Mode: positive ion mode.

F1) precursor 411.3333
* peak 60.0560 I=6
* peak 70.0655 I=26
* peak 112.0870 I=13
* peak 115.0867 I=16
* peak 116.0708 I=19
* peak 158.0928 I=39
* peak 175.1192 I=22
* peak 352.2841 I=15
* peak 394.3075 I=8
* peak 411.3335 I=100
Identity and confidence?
A weak lead: FA 16:1 amide of arginine, C22H42N4O3, [M+H]+. RT 5.6 min.
Peaks: m/z 70.0655 C4H8N+ | m/z 112.0870 C5H10N3+ | m/z 115.0867 C5H11N2O+ | m/z 116.0708 C5H10NO2+ | m/z 158.0928 C6H12N3O2+ | m/z 175.1192 C6H15N4O2+ | m/z 394.3075 C22H40N3O3+ | m/z 411.3335 precursor

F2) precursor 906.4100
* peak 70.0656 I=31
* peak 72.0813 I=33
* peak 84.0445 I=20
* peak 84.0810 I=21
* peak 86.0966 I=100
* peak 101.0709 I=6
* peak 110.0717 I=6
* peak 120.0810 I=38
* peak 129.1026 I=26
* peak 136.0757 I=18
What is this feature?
Small ions: 120.0810 C8H10N+, 101.0709 C4H9N2O+, 86.0966 C5H12N+, 84.0810 C5H10N+, 84.0445 C4H6NO+, 72.0813 C4H10N+, 70.0656 C4H8N+. RT 5.6 min.

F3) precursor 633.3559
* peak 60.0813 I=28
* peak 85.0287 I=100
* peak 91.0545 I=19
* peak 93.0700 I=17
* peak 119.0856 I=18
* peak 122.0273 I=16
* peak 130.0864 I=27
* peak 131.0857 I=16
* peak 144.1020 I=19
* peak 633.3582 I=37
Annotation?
Small ions: 144.1020 C7H14NO2+, 131.0857 C10H11+, 130.0864 C6H12NO2+, 119.0856 C9H11+, 93.0700 C7H9+, 91.0545 C7H7+, 85.0287 C4H5O2+, 60.0813 C3H10N+. RT 5.6 min.

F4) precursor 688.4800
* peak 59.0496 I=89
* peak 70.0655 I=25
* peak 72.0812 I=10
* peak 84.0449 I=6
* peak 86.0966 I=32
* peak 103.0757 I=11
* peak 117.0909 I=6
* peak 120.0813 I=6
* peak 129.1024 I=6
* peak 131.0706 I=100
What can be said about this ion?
Candidate ion formulas, none certain: C40H66NO8+ 0.54. The first would be C40H65NO8 as [M+H]+. Assuming C40H66NO8+: main product ions: 131.0706 C6H11O3+, 120.0813 C8H10N+, 117.0909 C6H13O2+, 103.0757 C5H11O2+, 86.0966 C5H12N+, 84.0449 C4H6NO+, 72.0812 C4H10N+, 70.0655 C4H8N+, 59.0496 C3H7O+. RT 5.6 min.

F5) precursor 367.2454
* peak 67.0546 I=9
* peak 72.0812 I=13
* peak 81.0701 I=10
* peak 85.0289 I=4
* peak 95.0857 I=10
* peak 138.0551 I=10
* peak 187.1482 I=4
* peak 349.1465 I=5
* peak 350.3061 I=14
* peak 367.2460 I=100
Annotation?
Tentative composition C19H36NaO5+. This ion alone may not settle the call. RT 5.6 min.
Peaks: m/z 67.0546 C5H7+ | m/z 81.0701 C6H9+ | m/z 85.0289 C4H5O2+ | m/z 95.0857 C7H11+ | m/z 187.1482 C14H19+ | m/z 367.2460 precursor

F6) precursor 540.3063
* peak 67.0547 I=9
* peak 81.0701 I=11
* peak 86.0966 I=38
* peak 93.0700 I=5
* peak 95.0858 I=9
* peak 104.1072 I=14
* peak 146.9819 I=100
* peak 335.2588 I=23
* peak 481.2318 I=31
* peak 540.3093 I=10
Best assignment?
A weak lead: LPC 18:3, C26H48NO7P, [M+Na]+. RT 5.6 min.
Peaks: m/z 67.0547 C5H7+ | m/z 81.0701 C6H9+ | m/z 86.0966 C5H12N+ | m/z 93.0700 C7H9+ | m/z 95.0858 C7H11+ | m/z 104.1072 C5H14NO+ | m/z 146.9819 C2H5NaO4P+ | m/z 335.2588 C21H35O3+ | m/z 481.2318 C23H39NaO7P+ | m/z 540.3093 precursor

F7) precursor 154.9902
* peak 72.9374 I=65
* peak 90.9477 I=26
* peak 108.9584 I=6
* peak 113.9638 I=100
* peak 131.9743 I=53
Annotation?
Reads as inorganic or metal-containing ion. RT 5.6 min.

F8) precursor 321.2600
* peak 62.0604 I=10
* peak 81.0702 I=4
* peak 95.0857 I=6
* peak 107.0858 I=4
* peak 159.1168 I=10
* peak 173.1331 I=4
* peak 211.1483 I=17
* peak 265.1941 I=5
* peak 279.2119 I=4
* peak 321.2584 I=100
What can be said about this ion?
Small ions: 173.1331 C13H17+, 107.0858 C8H11+, 95.0857 C7H11+, 81.0702 C6H9+, 62.0604 C2H8NO+. RT 5.7 min.

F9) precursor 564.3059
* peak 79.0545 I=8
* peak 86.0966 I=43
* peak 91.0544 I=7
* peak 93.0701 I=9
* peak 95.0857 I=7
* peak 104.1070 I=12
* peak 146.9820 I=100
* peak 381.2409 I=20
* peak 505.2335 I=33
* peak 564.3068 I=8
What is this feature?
Probably LPC 20:5, C28H48NO7P, as [M+Na]+. RT 5.7 min.
Peaks: m/z 79.0545 C6H7+ | m/z 86.0966 C5H12N+ | m/z 91.0544 C7H7+ | m/z 93.0701 C7H9+ | m/z 95.0857 C7H11+ | m/z 104.1070 C5H14NO+ | m/z 146.9820 C2H5NaO4P+ | m/z 505.2335 C25H39NaO7P+ | m/z 564.3068 precursor

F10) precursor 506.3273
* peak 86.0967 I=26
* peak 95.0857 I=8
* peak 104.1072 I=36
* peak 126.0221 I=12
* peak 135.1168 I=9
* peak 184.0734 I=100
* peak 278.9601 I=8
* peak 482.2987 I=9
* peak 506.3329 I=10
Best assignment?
Likely formula C25H48NO7P ([M+H]+, ion C25H49NO7P+). Class: Glycerophospholipids. RT 5.7 min.
Peaks: m/z 86.0967 C5H12N+ | m/z 95.0857 C7H11+ | m/z 104.1072 C5H14NO+ | m/z 135.1168 C10H15+ | m/z 184.0734 C5H15NO4P+

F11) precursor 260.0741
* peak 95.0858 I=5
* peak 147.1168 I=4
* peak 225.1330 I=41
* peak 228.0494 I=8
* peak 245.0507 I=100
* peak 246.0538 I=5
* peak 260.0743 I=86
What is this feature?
Tentative composition C14H14NO2S+. RT 5.7 min.
Peaks: m/z 245.0507 C13H11NO2S+• | m/z 260.0743 precursor

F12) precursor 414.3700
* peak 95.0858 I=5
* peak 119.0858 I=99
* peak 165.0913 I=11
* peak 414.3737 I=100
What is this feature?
Candidate ion formulas, none certain: C23H48N3O3+ 0.50. Small ions: 119.0858 C9H11+, 95.0858 C7H11+. RT 5.7 min.

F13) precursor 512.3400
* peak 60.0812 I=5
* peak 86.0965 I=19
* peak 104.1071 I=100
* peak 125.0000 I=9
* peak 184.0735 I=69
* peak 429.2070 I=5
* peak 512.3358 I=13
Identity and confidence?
Small ions: 104.1071 C5H14NO+, 86.0965 C5H12N+, 60.0812 C3H10N+. RT 5.7 min.

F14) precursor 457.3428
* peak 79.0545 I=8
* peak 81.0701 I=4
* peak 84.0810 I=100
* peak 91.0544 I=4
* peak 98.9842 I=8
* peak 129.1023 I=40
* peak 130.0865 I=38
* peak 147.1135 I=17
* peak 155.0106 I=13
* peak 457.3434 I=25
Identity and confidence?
A weak lead: FA 22:6 amide of lysine, C28H44N2O3, [M+H]+. RT 5.8 min.
Peaks: m/z 79.0545 C6H7+ | m/z 81.0701 C6H9+ | m/z 84.0810 C5H10N+ | m/z 91.0544 C7H7+ | m/z 130.0865 C6H12NO2+ | m/z 147.1135 C6H15N2O2+ | m/z 457.3434 precursor

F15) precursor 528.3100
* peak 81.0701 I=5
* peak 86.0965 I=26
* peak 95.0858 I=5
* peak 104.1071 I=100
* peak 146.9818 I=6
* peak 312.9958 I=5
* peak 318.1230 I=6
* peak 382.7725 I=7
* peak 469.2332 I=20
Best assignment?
Tentative composition C27H47NO7P+. This scan alone may not settle the call. RT 5.8 min.
Peaks: m/z 81.0701 C6H9+ | m/z 86.0965 C5H12N+ | m/z 95.0858 C7H11+ | m/z 104.1071 C5H14NO+

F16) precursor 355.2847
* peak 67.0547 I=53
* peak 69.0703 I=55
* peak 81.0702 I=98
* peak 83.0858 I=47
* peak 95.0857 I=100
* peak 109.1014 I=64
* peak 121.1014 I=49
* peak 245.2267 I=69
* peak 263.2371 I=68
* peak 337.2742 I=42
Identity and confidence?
Likely formula C21H38O4 ([M+H]+, ion C21H39O4+). RT 5.8 min.
Peaks: m/z 67.0547 C5H7+ | m/z 69.0703 C5H9+ | m/z 81.0702 C6H9+ | m/z 83.0858 C6H11+ | m/z 95.0857 C7H11+ | m/z 109.1014 C8H13+ | m/z 121.1014 C9H13+ | m/z 245.2267 C18H29+ | m/z 263.2371 C18H31O+ | m/z 337.2742 C21H37O3+

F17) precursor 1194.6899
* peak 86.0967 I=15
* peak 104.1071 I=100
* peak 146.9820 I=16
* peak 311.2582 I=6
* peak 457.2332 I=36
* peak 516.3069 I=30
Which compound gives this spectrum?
Small ions: 104.1071 C5H14NO+, 86.0967 C5H12N+. RT 5.8 min.

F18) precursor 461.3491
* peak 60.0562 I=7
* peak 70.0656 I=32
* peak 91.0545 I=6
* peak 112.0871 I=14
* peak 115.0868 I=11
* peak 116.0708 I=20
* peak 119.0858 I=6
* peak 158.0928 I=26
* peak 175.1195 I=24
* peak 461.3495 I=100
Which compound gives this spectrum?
Probably FA 20:4 amide of arginine, C26H44N4O3, as [M+H]+. RT 5.9 min.
Peaks: m/z 70.0656 C4H8N+ | m/z 91.0545 C7H7+ | m/z 112.0871 C5H10N3+ | m/z 115.0868 C5H11N2O+ | m/z 116.0708 C5H10NO2+ | m/z 119.0858 C9H11+ | m/z 158.0928 C6H12N3O2+ | m/z 175.1195 C6H15N4O2+ | m/z 461.3495 precursor

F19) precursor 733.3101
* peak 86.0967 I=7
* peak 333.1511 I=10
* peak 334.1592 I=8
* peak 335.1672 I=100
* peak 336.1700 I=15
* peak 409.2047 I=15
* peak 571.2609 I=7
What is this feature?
Candidate ion formulas, none certain: C39H49N4O6S2+ 0.17. Neutral losses: C12H20O10 to 409.2047. Small ions: 86.0967 C5H12N+. RT 5.9 min.

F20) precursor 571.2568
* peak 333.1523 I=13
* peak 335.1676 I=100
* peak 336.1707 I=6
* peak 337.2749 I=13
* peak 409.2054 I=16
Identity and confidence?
Candidate ion formulas, none certain: C30H40N2O7P+ 0.60. Neutral losses: C6H10O5 to 409.2054. RT 5.9 min.

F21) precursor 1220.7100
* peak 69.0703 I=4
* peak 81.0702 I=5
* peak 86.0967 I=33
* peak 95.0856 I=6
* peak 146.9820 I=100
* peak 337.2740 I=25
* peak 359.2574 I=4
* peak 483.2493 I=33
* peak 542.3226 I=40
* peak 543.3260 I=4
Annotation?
Small ions: 95.0856 C7H11+, 86.0967 C5H12N+. RT 5.9 min.

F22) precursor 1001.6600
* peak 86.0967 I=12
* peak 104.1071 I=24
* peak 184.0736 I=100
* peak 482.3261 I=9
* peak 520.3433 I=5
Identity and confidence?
Small ions: 104.1071 C5H14NO+, 86.0967 C5H12N+. RT 5.9 min.

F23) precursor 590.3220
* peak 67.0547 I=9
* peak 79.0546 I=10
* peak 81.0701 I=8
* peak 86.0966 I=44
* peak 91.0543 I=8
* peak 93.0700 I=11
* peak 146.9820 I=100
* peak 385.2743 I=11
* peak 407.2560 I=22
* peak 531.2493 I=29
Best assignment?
A weak lead: LPC 22:6, C30H50NO7P, [M+Na]+. RT 6.0 min.
Peaks: m/z 67.0547 C5H7+ | m/z 79.0546 C6H7+ | m/z 81.0701 C6H9+ | m/z 86.0966 C5H12N+ | m/z 91.0543 C7H7+ | m/z 93.0700 C7H9+ | m/z 146.9820 C2H5NaO4P+ | m/z 385.2743 C25H37O3+ | m/z 531.2493 C27H41NaO7P+

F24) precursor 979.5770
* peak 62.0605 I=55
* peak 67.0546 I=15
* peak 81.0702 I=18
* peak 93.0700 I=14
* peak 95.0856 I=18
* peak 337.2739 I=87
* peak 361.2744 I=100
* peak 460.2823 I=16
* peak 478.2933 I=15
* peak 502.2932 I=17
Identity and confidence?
Tentative composition C52H79N6O12+. This ion alone may not settle the call. RT 6.0 min.
Peaks: m/z 62.0605 C2H8NO+ | m/z 67.0546 C5H7+ | m/z 81.0702 C6H9+ | m/z 93.0700 C7H9+ | m/z 95.0856 C7H11+ | m/z 337.2739 C21H37O3+ | m/z 361.2744 C23H37O3+ | m/z 460.2823 C25H38N3O5+ | m/z 502.2932 C27H40N3O6+

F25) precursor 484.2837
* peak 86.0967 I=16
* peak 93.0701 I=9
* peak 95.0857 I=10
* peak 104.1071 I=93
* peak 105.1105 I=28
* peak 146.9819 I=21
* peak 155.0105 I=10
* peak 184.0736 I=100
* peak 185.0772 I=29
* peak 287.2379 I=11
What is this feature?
Small ions: 104.1071 C5H14NO+, 95.0857 C7H11+, 93.0701 C7H9+, 86.0967 C5H12N+. RT 6.0 min.

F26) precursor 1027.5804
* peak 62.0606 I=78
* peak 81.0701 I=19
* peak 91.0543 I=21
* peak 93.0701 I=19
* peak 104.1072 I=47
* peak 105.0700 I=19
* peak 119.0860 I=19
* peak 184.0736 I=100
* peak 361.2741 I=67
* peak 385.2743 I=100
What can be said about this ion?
Small ions: 119.0860 C9H11+, 105.0700 C8H9+, 104.1072 C5H14NO+, 93.0701 C7H9+, 91.0543 C7H7+, 81.0701 C6H9+, 62.0606 C2H8NO+. RT 6.0 min.

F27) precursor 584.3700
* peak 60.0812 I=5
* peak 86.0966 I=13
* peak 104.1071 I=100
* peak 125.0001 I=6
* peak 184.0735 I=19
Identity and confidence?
Tentative composition C31H55NO7P+. Class: Glycerophospholipids. RT 6.0 min.
Peaks: m/z 60.0812 C3H10N+ | m/z 86.0966 C5H12N+ | m/z 104.1071 C5H14NO+ | m/z 125.0001 C2H6O4P+ | m/z 184.0735 C5H15NO4P+

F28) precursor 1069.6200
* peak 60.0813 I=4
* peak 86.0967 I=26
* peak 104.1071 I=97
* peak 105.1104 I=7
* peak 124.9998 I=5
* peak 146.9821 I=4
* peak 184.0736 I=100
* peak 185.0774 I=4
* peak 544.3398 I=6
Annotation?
Small ions: 104.1071 C5H14NO+, 86.0967 C5H12N+. RT 6.0 min.

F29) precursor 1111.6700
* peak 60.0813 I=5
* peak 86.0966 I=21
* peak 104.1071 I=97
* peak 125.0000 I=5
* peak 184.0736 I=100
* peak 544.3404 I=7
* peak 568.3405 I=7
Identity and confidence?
Small ions: 104.1071 C5H14NO+, 86.0966 C5H12N+, 60.0813 C3H10N+. RT 6.0 min.

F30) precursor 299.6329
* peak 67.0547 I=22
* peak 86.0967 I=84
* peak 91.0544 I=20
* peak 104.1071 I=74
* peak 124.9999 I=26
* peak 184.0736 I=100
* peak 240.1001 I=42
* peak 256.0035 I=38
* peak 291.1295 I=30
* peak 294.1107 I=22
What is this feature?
Small ions: 91.0544 C7H7+, 86.0967 C5H12N+, 67.0547 C5H7+. RT 6.0 min.

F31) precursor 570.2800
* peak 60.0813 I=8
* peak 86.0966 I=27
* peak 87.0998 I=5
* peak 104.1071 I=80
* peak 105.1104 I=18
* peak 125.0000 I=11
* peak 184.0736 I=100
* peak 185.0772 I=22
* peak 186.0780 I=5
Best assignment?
Tentative composition C28H45NO9P+. This scan alone may not settle the call. RT 6.0 min.
Peaks: m/z 60.0813 C3H10N+ | m/z 86.0966 C5H12N+ | m/z 104.1071 C5H14NO+ | m/z 125.0000 C2H6O4P+ | m/z 184.0736 C5H15NO4P+

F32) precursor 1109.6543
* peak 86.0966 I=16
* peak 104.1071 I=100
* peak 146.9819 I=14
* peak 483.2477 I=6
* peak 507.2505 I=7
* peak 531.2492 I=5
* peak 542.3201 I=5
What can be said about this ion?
Tentative composition C56H100N2NaO14P2+. RT 6.1 min.
Peaks: m/z 86.0966 C5H12N+ | m/z 104.1071 C5H14NO+ | m/z 146.9819 C2H5NaO4P+

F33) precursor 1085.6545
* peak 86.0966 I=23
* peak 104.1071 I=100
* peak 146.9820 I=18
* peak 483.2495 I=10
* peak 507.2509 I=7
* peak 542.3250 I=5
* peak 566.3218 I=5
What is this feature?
Tentative composition C54H100N2NaO14P2+. RT 6.1 min.
Peaks: m/z 86.0966 C5H12N+ | m/z 104.1071 C5H14NO+ | m/z 146.9820 C2H5NaO4P+

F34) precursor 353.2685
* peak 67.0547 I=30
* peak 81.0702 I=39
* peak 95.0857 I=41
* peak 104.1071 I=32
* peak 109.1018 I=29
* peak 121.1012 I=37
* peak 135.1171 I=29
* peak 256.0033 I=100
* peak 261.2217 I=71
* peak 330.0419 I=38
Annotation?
Ion formula C21H37O4+; adduct and structure open. RT 6.1 min.
Peaks: m/z 67.0547 C5H7+ | m/z 81.0702 C6H9+ | m/z 95.0857 C7H11+ | m/z 109.1018 C8H13+ | m/z 121.1012 C9H13+ | m/z 135.1171 C10H15+ | m/z 261.2217 C18H29O+

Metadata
Organism or sample type: Mus musculus
Instrument: Q Exactive
Material: jejunum
Extract: methanol-water (1:1)
Method: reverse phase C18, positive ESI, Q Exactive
Project: ABX 3D Mouse Plates 1-16
